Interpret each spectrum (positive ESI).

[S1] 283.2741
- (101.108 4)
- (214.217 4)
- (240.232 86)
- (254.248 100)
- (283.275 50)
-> C17H35N2O+; most likely C17H34N2O as [M+H]+. No structure assigned. Confidence 0.88. Observed at 1142 s.
Structure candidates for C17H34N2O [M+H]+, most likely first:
1-(1,4-diazepan-1-yl)dodecan-1-one, CCCCCCCCCCCC(=O)N1CCCNCC1 0.20
N-methyl-N-pyrrolidin-3-yldodecanamide, CCCCCCCCCCCC(=O)N(C)C1CCNC1 0.04
other 0.76
Fragment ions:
101.108: C5H13N2+ (C12H22O lost)
214.217: C13H28NO+ (C4H7N lost)
240.232: C15H30NO+ (C2H5N lost)
254.248: C16H32NO+ (CH3N lost)
283.275: C17H35N2O+ (precursor)

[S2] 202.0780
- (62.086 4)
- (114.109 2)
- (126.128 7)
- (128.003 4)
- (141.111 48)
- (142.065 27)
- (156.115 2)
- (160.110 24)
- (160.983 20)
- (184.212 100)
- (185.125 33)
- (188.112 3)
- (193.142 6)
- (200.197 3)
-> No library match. Formula: undetermined. Observed at 1144 s.

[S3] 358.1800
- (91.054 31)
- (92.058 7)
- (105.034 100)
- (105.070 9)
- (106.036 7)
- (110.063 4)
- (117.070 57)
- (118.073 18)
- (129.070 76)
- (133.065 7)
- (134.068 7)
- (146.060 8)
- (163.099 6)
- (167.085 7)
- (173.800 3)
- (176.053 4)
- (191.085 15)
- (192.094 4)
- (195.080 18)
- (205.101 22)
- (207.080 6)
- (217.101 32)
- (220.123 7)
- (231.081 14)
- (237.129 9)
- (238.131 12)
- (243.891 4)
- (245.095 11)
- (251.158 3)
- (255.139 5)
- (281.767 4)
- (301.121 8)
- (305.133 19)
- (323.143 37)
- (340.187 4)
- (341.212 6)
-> Ion formula probably C24H24NO2+. Confidence 0.76. Observed at 1172 s.
Fragment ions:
91.054: C7H7+
105.034: C7H5O+
105.070: C8H9+
117.070: C9H9+
129.070: C10H9+
133.065: C9H9O+
167.085: C13H11+ (C11H13NO2 lost)
191.085: C15H11+ (C9H13NO2 lost)
195.080: C14H11O+ (C10H13NO lost)
205.101: C16H13+ (C8H11NO2 lost)
207.080: C15H11O+ (C9H13NO lost)
217.101: C17H13+ (C7H11NO2 lost)
231.081: C17H11O+ (C7H13NO lost)
255.139: C17H19O2+ (C7H5N lost)
301.121: C21H17O2+ (C3H7N lost)
305.133: C24H17+ (2 H2O + NH3 lost)
323.143: C24H19O+ (H2O + NH3 lost)

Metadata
Organism: Homo sapiens
MS platform: LTQ Orbitrap Velos
Time: 12 h
Material: primary human airway epithelial cells
Treatment: icMERS-CoV infection
Method: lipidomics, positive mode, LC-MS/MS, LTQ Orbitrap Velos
Extract: MPLEx chloroform/methanol, lipid phase
Project: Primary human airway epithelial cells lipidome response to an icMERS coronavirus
